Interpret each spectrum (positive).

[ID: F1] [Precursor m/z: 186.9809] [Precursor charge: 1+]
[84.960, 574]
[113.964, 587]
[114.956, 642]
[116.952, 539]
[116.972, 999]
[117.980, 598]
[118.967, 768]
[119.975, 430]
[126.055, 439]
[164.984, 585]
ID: Reads as inorganic or metal-containing ion. Estimated probability 0.65. Elutes at 6.3 min.

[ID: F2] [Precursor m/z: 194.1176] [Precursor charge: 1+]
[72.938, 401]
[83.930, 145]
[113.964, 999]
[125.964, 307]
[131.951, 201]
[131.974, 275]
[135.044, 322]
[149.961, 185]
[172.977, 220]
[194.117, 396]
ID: Ion formula probably C11H16NO2+. Some main peaks are unassigned, so the spectrum may be mixed. Elutes at 6.3 min.

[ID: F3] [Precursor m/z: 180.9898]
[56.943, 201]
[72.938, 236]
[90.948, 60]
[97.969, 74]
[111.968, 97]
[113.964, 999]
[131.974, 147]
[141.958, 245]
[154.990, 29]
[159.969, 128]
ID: Reads as inorganic or metal-containing ion. Estimated probability 0.80. Elutes at 6.3 min.

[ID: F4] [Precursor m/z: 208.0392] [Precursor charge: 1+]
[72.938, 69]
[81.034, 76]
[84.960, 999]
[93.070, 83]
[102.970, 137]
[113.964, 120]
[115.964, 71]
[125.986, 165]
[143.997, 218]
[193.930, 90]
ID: Reads as inorganic or metal-containing ion. Estimated probability 0.80. Elutes at 6.2 min.

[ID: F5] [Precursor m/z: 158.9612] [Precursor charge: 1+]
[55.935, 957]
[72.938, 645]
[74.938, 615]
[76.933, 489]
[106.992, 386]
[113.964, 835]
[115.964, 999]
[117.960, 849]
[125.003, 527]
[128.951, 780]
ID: Reads as inorganic or metal-containing ion. Estimated probability 0.80. Elutes at 6.3 min.

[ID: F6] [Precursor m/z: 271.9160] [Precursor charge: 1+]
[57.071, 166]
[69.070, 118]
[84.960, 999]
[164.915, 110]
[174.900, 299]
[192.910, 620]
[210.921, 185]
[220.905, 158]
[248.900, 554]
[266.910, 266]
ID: Reads as inorganic or metal-containing ion. Estimated probability 0.80. Elutes at 6.3 min.

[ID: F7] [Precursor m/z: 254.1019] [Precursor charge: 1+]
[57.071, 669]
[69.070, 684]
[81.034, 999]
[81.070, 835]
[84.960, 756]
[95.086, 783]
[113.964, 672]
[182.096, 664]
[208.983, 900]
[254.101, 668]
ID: Fragments with one fitting formula: 95.086 C7H11+, 81.070 C6H9+, 81.034 C5H5O+, 69.070 C5H9+, 57.071 C4H9+. No formula scored well. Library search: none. Elutes at 6.3 min.

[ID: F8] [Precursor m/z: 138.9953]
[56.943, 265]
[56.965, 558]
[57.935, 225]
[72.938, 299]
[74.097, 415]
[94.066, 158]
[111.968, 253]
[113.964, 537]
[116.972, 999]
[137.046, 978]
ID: Reads as inorganic or metal-containing ion. A better scan would help confirm this. Estimated probability 0.78. Elutes at 6.2 min.

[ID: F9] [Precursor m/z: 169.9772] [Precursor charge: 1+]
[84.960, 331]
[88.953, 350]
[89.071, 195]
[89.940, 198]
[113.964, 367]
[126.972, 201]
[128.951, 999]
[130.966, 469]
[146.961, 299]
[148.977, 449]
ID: Reads as inorganic or metal-containing ion. Estimated probability 0.80. Elutes at 6.2 min.

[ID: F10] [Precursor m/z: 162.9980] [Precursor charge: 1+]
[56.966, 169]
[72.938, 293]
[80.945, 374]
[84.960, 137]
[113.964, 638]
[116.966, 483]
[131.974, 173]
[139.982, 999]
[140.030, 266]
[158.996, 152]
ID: Reads as inorganic or metal-containing ion. Estimated probability 0.80. Elutes at 6.3 min.

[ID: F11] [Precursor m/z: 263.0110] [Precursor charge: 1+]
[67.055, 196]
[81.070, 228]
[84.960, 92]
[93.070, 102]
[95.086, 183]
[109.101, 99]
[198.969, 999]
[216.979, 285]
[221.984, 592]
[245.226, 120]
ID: Likely iron adduct ion: FeC10H11N2O3+. Estimated probability 0.66. Elutes at 6.3 min.

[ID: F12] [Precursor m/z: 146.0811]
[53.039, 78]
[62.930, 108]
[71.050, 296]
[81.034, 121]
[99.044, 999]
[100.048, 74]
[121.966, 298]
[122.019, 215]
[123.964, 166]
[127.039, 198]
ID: Ion formula probably C6H12NO3+. Estimated probability 0.76. Elutes at 6.3 min.
Annotated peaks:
53.039 C4H5+ loss of C2H7NO3
71.050 C4H7O+ loss of C2H5NO2
81.034 C5H5O+ loss of CH7NO2
99.044 C5H7O2+ loss of CH5NO

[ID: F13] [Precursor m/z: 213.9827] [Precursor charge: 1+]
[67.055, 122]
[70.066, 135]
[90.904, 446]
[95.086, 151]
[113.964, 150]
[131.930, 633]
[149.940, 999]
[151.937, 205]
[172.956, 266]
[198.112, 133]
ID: Reads as inorganic or metal-containing ion. A better scan would help confirm this. Estimated probability 0.78. Elutes at 6.2 min.

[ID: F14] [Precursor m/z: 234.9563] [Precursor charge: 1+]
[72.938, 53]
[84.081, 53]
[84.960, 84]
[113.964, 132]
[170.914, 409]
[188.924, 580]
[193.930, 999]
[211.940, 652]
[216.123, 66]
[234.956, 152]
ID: Reads as inorganic or metal-containing ion. Estimated probability 0.80. Elutes at 6.2 min.

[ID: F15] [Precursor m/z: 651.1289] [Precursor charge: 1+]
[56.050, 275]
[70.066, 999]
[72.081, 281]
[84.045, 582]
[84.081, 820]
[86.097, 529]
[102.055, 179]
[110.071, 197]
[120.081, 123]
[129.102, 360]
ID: Fragments with one fitting formula: 129.102 C6H13N2O+, 120.081 C8H10N+, 110.071 C5H8N3+, 102.055 C4H8NO2+, 86.097 C5H12N+, 84.081 C5H10N+, 84.045 C4H6NO+, 72.081 C4H10N+, 70.066 C4H8N+, 56.050 C3H6N+. Often a marker: 110.071 (histidine immonium), 86.097 (leucine or isoleucine immonium), 84.081 (lysine or pipecolate immonium); isomers are possible. No formula scored well. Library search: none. Elutes at 6.2 min.

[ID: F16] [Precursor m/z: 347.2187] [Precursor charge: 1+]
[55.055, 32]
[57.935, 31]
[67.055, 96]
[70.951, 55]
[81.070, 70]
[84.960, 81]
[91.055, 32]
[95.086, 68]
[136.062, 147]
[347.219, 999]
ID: Ion formula probably C19H32NaO4+. Estimated probability 0.66. Elutes at 6.3 min.
Annotated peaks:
55.055 C4H7+
67.055 C5H7+
81.070 C6H9+
91.055 C7H7+
95.086 C7H11+
347.219 precursor

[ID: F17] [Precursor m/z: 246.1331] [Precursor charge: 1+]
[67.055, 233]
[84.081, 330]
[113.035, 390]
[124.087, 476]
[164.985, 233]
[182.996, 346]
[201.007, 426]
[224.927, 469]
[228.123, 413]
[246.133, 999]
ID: Composition C11H20NO5+; not identified further. A better scan would help confirm this. Elutes at 6.2 min.

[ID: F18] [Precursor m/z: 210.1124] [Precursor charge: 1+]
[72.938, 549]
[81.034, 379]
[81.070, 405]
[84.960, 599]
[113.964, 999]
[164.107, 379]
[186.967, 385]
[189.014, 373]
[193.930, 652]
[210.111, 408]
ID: Ion formula probably C11H16NO3+. A better scan would help confirm this. Some main peaks are unassigned, so the spectrum may be mixed. Elutes at 6.3 min.

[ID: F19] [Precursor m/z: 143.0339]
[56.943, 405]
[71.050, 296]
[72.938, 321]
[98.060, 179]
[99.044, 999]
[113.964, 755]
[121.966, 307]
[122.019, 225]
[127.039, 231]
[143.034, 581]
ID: Composition C6H7O4+; not identified further. Some main peaks are unassigned, so the spectrum may be mixed. Elutes at 6.3 min.

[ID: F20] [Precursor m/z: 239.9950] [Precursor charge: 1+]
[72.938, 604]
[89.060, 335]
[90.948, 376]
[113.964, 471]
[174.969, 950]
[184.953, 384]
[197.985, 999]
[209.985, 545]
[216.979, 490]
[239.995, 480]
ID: Reads as inorganic or metal-containing ion. Estimated probability 0.80. Elutes at 6.3 min.

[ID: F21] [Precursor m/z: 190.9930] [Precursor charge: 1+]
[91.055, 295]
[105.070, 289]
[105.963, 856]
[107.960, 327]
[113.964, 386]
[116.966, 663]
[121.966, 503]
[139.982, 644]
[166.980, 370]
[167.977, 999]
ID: Reads as inorganic or metal-containing ion. A better scan would help confirm this. Estimated probability 0.78. Elutes at 6.3 min.

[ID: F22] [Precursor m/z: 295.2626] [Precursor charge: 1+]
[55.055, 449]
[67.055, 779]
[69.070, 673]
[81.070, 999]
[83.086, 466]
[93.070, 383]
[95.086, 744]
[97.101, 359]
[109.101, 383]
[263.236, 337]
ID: A weak lead: FA 18:1;O methyl ester, C19H36O3, [M+H-H2O]+. Estimated probability 0.65. Elutes at 6.3 min.
Annotated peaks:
55.055 C4H7+
67.055 C5H7+
69.070 C5H9+
81.070 C6H9+
83.086 C6H11+
93.070 C7H9+
95.086 C7H11+
97.101 C7H13+ loss of C12H22O2
109.101 C8H13+ loss of C11H22O2
263.236 C18H31O+ loss of CH4O

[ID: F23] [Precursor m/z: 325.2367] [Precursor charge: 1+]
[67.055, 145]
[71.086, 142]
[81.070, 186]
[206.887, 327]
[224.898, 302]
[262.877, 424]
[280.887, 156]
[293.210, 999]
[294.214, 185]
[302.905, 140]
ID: C19H33O4+; most likely C19H32O4 as [M+H]+. No structure assigned. Estimated probability 0.76. Elutes at 6.3 min.
Annotated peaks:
67.055 C5H7+
71.086 C5H11+
81.070 C6H9+
293.210 C18H29O3+ loss of CH4O

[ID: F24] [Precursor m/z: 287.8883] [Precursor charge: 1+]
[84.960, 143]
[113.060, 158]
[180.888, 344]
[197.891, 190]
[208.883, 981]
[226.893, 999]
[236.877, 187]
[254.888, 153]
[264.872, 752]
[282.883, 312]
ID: Reads as inorganic or metal-containing ion. Estimated probability 0.80. Elutes at 6.2 min.

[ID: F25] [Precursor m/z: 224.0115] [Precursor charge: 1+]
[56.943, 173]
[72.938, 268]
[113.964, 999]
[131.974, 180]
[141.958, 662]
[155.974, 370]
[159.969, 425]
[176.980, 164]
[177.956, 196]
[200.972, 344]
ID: Reads as inorganic or metal-containing ion. Estimated probability 0.80. Elutes at 6.2 min.

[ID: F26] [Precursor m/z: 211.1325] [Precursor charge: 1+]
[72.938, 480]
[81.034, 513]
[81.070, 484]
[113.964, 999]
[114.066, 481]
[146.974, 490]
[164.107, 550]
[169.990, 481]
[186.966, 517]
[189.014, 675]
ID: Fragments with one fitting formula: 81.070 C6H9+, 81.034 C5H5O+. No formula scored well. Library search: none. Elutes at 6.3 min.

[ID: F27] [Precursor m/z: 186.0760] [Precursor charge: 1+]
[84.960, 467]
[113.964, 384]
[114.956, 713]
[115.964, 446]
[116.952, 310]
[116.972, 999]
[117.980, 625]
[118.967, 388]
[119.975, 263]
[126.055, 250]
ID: Ion formula probably C8H12NO4+. Another ion of the same compound would help confirm this. Some main peaks are unassigned, so the spectrum may be mixed. Elutes at 6.2 min.

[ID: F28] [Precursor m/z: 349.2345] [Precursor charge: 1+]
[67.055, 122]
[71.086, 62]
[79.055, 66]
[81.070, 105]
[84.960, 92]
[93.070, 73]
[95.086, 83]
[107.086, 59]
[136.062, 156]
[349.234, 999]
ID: C19H34NaO4+; most likely C19H34O4 as [M+Na]+. No structure assigned. Estimated probability 0.85. Elutes at 6.2 min.
Annotated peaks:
67.055 C5H7+
71.086 C5H11+
79.055 C6H7+
81.070 C6H9+
93.070 C7H9+
95.086 C7H11+
107.086 C8H11+
349.234 precursor

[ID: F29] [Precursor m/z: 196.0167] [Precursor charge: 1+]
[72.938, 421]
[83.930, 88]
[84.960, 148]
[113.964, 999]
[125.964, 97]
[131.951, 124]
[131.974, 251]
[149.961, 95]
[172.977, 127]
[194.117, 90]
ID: Reads as inorganic or metal-containing ion. Estimated probability 0.80. Elutes at 6.2 min.

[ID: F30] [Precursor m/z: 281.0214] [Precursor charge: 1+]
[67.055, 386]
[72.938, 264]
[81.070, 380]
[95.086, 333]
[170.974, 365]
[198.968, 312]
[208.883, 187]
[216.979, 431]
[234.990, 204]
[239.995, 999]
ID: Reads as inorganic or metal-containing ion. A better scan would help confirm this. Estimated probability 0.78. Elutes at 6.2 min.

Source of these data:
Organism: Mus musculus
Acquired on: Q Exactive Plus
Sample: material: oesophagus; treatment: infected, benznidazole; health: acute Chagas disease; strain: C3H/HeJ; time: 17 days after infection; method: C8 column, positive mode, Q Exactive Plus
Data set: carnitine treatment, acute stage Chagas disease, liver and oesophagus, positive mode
